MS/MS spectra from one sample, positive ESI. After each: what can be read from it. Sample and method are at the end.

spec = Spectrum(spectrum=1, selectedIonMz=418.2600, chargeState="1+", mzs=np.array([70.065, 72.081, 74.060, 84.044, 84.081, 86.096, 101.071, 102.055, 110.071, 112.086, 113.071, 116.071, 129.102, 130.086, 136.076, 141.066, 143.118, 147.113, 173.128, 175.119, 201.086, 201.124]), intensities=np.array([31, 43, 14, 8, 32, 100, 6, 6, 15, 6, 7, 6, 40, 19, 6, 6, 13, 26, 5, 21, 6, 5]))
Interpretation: Small ions: 147.113 C6H15N2O2+, 143.118 C7H15N2O+, 141.066 C6H9N2O2+, 136.076 C8H10NO+, 130.086 C6H12NO2+, 129.102 C6H13N2O+, 116.071 C5H10NO2+, 113.071 C5H9N2O+, 112.086 C5H10N3+, 110.071 C5H8N3+, 102.055 C4H8NO2+, 101.071 C4H9N2O+, 86.096 C5H12N+, 84.081 C5H10N+, 84.044 C4H6NO+, 74.060 C3H8NO+, 72.081 C4H10N+, 70.065 C4H8N+. Possible markers: 110.071 (histidine immonium), 86.096 (leucine or isoleucine immonium), 84.081 (lysine or pipecolate immonium). Observed at 61 s.

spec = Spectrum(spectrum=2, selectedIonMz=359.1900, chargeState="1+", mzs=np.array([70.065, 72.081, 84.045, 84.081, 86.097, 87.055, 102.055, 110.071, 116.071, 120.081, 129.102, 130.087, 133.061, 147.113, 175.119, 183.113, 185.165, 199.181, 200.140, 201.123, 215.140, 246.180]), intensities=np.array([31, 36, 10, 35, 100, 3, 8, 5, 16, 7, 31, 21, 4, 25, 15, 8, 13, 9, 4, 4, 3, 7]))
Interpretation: Small ions: 147.113 C6H15N2O2+, 130.087 C6H12NO2+, 129.102 C6H13N2O+, 120.081 C8H10N+, 116.071 C5H10NO2+, 102.055 C4H8NO2+, 86.097 C5H12N+, 84.081 C5H10N+, 84.045 C4H6NO+, 72.081 C4H10N+, 70.065 C4H8N+. Possible markers: 86.097 (leucine or isoleucine immonium), 84.081 (lysine or pipecolate immonium), 70.065 (proline immonium). Observed at 68 s.

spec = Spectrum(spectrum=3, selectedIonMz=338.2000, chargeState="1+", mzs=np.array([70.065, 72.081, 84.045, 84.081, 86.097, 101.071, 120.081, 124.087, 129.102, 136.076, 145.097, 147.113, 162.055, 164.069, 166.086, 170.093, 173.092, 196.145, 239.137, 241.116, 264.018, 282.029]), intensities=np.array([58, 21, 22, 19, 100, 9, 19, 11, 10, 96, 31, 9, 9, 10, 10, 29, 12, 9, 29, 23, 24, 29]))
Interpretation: Small ions: 136.076 C8H10NO+, 129.102 C6H13N2O+, 124.087 C6H10N3+, 120.081 C8H10N+, 101.071 C4H9N2O+, 86.097 C5H12N+, 84.081 C5H10N+, 84.045 C4H6NO+, 72.081 C4H10N+, 70.065 C4H8N+. Possible markers: 136.076 (tyrosine immonium), 120.081 (phenylalanine immonium), 86.097 (leucine or isoleucine immonium). Observed at 102 s.

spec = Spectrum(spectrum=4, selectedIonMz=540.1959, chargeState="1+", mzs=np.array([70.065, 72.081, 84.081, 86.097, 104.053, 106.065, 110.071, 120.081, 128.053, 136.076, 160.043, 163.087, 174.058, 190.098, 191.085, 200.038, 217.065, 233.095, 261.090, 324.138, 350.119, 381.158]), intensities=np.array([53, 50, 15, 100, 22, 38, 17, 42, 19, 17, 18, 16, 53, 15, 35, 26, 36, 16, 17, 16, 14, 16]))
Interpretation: Small ions: 136.076 C8H10NO+, 120.081 C8H10N+, 110.071 C5H8N3+, 106.065 C7H8N+, 86.097 C5H12N+, 84.081 C5H10N+, 72.081 C4H10N+, 70.065 C4H8N+. Possible markers: 136.076 (tyrosine immonium), 120.081 (phenylalanine immonium), 110.071 (histidine immonium). Observed at 207 s.

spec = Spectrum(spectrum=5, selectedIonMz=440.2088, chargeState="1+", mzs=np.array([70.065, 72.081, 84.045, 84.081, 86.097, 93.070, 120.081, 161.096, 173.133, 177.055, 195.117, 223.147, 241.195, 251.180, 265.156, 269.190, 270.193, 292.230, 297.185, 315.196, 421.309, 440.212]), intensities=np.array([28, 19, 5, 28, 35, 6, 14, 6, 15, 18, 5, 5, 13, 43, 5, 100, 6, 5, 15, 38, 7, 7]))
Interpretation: Ion formula probably C22H34NO6S+. (p = 0.75). Observed at 233 s.
Annotated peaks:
440.212 precursor
315.196 C20H27O3+ loss of C2H7NO3S
297.185 C20H25O2+ loss of C2H9NO4S
269.190 C19H25O+ loss of C3H9NO5S
251.180 C19H23+ loss of C3H11NO6S
241.195 C18H25+ loss of C4H9NO6S
195.117 C15H15+
177.055 C10H9O3+
173.133 C13H17+
161.096 C11H13O+
120.081 C8H10N+
93.070 C7H9+
86.097 C5H12N+
84.081 C5H10N+
84.045 C4H6NO+
72.081 C4H10N+
70.065 C4H8N+

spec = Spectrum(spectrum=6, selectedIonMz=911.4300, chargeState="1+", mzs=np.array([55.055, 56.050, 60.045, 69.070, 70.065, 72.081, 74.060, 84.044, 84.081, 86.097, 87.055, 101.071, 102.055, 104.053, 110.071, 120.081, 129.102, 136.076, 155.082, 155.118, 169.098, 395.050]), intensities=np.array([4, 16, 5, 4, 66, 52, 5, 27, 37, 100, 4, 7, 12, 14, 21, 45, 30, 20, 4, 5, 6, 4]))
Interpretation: Small ions: 169.098 C8H13N2O2+, 136.076 C8H10NO+, 129.102 C6H13N2O+, 120.081 C8H10N+, 110.071 C5H8N3+, 102.055 C4H8NO2+, 101.071 C4H9N2O+, 86.097 C5H12N+, 84.081 C5H10N+, 84.044 C4H6NO+, 74.060 C3H8NO+, 72.081 C4H10N+, 70.065 C4H8N+, 60.045 C2H6NO+, 56.050 C3H6N+. Possible markers: 136.076 (tyrosine immonium), 120.081 (phenylalanine immonium), 110.071 (histidine immonium). Observed at 248 s.

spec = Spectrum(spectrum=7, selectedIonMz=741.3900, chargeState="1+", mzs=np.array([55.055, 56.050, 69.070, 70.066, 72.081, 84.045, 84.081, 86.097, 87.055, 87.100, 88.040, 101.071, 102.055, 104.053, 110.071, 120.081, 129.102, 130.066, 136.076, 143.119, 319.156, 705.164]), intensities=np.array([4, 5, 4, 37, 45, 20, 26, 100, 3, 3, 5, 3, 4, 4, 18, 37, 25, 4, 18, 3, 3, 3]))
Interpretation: Small ions: 136.076 C8H10NO+, 129.102 C6H13N2O+, 120.081 C8H10N+, 110.071 C5H8N3+, 88.040 C3H6NO2+, 86.097 C5H12N+, 84.081 C5H10N+, 84.045 C4H6NO+, 72.081 C4H10N+, 70.066 C4H8N+, 56.050 C3H6N+. Possible markers: 136.076 (tyrosine immonium), 120.081 (phenylalanine immonium), 110.071 (histidine immonium). Observed at 291 s.

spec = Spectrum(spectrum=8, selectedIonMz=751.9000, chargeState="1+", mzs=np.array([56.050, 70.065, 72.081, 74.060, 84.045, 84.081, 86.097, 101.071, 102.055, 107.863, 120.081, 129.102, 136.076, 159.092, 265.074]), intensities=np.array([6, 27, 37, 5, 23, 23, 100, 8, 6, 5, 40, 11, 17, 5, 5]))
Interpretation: Small ions: 159.092 C10H11N2+, 129.102 C6H13N2O+, 120.081 C8H10N+, 102.055 C4H8NO2+, 101.071 C4H9N2O+, 86.097 C5H12N+, 84.081 C5H10N+, 84.045 C4H6NO+, 74.060 C3H8NO+, 72.081 C4H10N+, 70.065 C4H8N+, 56.050 C3H6N+. Possible markers: 120.081 (phenylalanine immonium), 86.097 (leucine or isoleucine immonium), 84.081 (lysine or pipecolate immonium). Observed at 319 s.

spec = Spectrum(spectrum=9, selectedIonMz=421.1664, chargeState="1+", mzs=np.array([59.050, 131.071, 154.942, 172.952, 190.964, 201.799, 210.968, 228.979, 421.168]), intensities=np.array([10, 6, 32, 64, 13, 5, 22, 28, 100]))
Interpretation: Small ions: 131.071 C6H11O3+, 59.050 C3H7O+. Observed at 335 s.

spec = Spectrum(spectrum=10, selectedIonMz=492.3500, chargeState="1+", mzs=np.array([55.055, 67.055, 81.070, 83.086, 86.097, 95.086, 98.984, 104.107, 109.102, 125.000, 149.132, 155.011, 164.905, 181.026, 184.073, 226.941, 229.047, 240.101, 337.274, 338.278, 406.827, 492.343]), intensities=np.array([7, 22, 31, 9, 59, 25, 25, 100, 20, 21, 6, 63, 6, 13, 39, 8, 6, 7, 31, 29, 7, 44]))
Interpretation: Small ions: 149.132 C11H17+, 109.102 C8H13+, 104.107 C5H14NO+, 95.086 C7H11+, 86.097 C5H12N+, 83.086 C6H11+, 81.070 C6H9+, 67.055 C5H7+, 55.055 C4H7+. Possible markers: 104.107 (choline). Observed at 377 s.

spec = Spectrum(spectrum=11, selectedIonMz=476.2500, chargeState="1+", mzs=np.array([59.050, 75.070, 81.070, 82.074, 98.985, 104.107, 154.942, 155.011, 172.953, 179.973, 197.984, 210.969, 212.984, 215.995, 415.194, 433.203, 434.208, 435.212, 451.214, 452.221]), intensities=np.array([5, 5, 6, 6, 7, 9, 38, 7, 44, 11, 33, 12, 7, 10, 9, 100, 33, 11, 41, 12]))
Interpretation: Small ions: 104.107 C5H14NO+, 81.070 C6H9+, 59.050 C3H7O+. Observed at 381 s.

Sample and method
Source: Mus musculus
Instrument: Q Exactive
Extract: methanol-water (1:1)
Material: caecum
Method: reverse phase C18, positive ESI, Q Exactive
Study: ABX 3D Mouse Plates 1-16
